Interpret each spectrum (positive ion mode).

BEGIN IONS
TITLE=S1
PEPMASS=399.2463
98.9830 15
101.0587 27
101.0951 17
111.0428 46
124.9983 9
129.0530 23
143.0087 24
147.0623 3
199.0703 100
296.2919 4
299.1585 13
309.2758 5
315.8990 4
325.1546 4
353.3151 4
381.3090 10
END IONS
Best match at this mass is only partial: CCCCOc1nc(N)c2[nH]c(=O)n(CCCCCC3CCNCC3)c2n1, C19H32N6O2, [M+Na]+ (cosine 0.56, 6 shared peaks). Retention time: 1956 s.

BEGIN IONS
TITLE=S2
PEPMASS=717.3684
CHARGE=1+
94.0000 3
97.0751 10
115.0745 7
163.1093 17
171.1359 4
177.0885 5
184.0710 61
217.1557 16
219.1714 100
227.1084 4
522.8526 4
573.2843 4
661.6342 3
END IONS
Tentative formulas, best first: C35H51F2N8O4S+ 0.86. Top candidate: [M+H]+ of C35H50F2N8O4S. If C35H51F2N8O4S+: fragments: 219.1714 C10H23N2O3+, 217.1557 C10H21N2O3+, 115.0745 C6H11O2+, 97.0751 C5H9N2+. Retention time: 2264 s.

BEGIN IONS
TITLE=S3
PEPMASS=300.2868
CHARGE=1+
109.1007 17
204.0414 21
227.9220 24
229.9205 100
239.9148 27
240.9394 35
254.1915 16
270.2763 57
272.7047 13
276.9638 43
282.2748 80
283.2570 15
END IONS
Mass differences fit CH2O to 270.2763. Retention time: 1720 s.

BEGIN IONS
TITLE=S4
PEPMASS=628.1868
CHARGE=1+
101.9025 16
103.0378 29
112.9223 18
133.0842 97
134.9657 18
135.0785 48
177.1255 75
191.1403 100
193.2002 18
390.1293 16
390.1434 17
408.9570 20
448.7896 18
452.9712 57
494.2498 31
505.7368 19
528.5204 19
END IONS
Best ion formula, uncertain: C27H34NO16+. A better scan would help confirm this. Some main peaks are unassigned, so the spectrum may be mixed. Retention time: 1868 s.

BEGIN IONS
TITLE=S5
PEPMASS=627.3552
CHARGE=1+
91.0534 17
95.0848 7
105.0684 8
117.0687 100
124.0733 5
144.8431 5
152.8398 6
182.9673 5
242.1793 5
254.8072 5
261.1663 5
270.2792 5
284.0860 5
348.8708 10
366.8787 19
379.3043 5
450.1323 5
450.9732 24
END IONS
By mass alone: 95.0848 C7H11+, 91.0534 C7H7+. Possible markers: 91.0534 (benzyl or tropylium). Retention time: 2355 s.

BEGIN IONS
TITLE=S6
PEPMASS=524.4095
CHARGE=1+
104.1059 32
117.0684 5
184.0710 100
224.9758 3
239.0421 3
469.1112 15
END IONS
Best ion formula, uncertain: C27H59NO6P+. Some main peaks are unassigned, so the spectrum may be mixed. Retention time: 1768 s.

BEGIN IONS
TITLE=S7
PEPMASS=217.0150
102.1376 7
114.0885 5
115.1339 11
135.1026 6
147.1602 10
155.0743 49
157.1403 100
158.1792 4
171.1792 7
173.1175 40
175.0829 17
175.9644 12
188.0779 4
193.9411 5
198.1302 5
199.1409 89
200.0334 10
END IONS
No annotation. Retention time: 1896 s.

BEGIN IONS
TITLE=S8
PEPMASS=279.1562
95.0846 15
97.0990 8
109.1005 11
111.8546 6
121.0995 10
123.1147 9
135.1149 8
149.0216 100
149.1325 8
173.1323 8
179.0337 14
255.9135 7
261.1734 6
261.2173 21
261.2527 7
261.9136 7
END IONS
By mass alone: 149.1325 C11H17+, 109.1005 C8H13+, 95.0846 C7H11+. Retention time: 1935 s.

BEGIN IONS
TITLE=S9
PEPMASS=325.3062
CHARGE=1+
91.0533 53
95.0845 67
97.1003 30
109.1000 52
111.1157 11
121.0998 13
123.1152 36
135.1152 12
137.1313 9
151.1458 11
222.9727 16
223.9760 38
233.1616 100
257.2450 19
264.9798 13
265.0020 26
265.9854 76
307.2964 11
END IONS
Mass differences fit H2O to 307.2964. By mass alone: 97.1003 C7H13+. Retention time: 2111 s.

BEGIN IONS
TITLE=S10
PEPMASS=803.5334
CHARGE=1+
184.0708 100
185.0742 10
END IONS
Best ion formula, uncertain: C45H76N2O8P+. Retention time: 1980 s.

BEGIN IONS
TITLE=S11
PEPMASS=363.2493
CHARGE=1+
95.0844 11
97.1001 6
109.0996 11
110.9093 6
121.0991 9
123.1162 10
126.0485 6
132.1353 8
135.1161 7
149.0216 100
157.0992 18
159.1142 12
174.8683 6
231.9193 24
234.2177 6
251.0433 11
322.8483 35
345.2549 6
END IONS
By mass alone: 135.1161 C10H15+, 123.1162 C9H15+. Retention time: 1939 s.

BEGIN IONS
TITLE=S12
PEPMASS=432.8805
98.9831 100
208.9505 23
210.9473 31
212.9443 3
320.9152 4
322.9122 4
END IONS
Likely inorganic or metal-containing ion. (p = 0.80). Retention time: 1833 s.

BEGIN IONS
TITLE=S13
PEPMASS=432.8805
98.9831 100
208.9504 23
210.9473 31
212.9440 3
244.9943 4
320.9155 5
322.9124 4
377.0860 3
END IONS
Likely inorganic or metal-containing ion. (p = 0.80). Retention time: 2350 s.

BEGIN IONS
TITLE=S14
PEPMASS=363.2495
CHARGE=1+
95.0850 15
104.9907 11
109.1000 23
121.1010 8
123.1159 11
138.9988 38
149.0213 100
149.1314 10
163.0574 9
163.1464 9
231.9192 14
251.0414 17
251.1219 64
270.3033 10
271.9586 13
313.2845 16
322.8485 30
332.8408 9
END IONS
Composition C20H36NaO4+; not identified further. A better scan would help confirm this. Retention time: 1722 s.

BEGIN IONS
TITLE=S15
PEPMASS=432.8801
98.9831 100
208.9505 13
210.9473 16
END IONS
Likely inorganic or metal-containing ion. (p = 0.80). Retention time: 1994 s.

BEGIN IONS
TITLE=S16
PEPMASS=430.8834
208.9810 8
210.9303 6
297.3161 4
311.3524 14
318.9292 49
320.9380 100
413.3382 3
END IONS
Likely inorganic or metal-containing ion. (p = 0.65). Retention time: 1917 s.

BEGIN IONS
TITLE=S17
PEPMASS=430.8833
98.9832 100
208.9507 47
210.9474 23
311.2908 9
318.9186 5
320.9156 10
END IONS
Likely inorganic or metal-containing ion. (p = 0.80). Retention time: 1849 s.

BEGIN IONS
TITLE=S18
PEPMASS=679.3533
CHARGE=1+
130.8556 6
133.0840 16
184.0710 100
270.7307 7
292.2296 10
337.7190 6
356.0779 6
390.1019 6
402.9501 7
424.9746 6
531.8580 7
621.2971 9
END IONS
Not annotated. Retention time: 2221 s.

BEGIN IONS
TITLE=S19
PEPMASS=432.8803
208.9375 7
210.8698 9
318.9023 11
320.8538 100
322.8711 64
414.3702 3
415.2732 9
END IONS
Likely inorganic or metal-containing ion. (p = 0.80). Retention time: 2128 s.

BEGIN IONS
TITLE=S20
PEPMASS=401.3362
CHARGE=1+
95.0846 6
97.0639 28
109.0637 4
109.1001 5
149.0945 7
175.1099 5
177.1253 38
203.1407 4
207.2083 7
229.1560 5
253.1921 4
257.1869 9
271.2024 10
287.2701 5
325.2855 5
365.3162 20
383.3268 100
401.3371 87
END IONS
Best ion formula, uncertain: C22H45N2O4+. A better scan would help confirm this. (p = 0.57). Retention time: 1891 s.
Peak formulas, by exact mass: m/z 95.0846 C7H11+ | m/z 97.0639 C6H9O+ | m/z 229.1560 C11H21N2O3+ | m/z 257.1869 C13H25N2O3+ | m/z 271.2024 C14H27N2O3+ | m/z 287.2701 C16H35N2O2+ | m/z 325.2855 C19H37N2O2+ (loss of C3H8O2) | m/z 365.3162 C22H41N2O2+ (loss of 2 H2O) | m/z 383.3268 C22H43N2O3+ (loss of H2O) | m/z 401.3371 C22H45N2O4+ (precursor)

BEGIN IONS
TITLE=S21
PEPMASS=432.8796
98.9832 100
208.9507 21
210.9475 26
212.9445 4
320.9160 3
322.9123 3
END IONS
Likely inorganic or metal-containing ion. (p = 0.80). Retention time: 2066 s.

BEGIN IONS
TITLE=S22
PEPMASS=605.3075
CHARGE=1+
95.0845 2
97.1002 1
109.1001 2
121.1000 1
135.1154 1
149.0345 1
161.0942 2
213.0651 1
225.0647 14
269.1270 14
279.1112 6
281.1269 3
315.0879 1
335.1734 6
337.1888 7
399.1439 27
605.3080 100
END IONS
Tentative formulas, best first: C31H45N2O10+ 0.08. Retention time: 2209 s.

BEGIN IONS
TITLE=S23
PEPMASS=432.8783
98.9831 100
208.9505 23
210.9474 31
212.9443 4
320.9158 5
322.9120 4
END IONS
Likely inorganic or metal-containing ion. (p = 0.80). Retention time: 2255 s.

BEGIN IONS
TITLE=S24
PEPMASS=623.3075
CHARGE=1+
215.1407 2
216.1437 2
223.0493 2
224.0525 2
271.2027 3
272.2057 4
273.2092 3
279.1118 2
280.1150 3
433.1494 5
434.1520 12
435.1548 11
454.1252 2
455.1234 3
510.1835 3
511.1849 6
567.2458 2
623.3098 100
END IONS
Best ion formula, uncertain: C33H51O7P2+. The selected precursor is its M+2 isotope peak. Retention time: 2261 s.

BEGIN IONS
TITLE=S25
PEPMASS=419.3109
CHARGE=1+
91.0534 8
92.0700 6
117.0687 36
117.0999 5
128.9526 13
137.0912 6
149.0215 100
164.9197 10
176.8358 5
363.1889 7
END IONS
By mass alone: 92.0700 C3H10NO2+, 91.0534 C7H7+. Retention time: 1852 s.

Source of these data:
Organism or sample type: Homo sapiens
Mass spectrometer: LTQ Orbitrap Velos
Material: cultured lung cells, lipid extract
Strain: Calu-3
Extract: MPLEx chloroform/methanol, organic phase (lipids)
Time: 36 h
Method: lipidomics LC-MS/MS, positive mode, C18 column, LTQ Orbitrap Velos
Treatment: pandemic H1N1 influenza virus (Cal04)
Dataset: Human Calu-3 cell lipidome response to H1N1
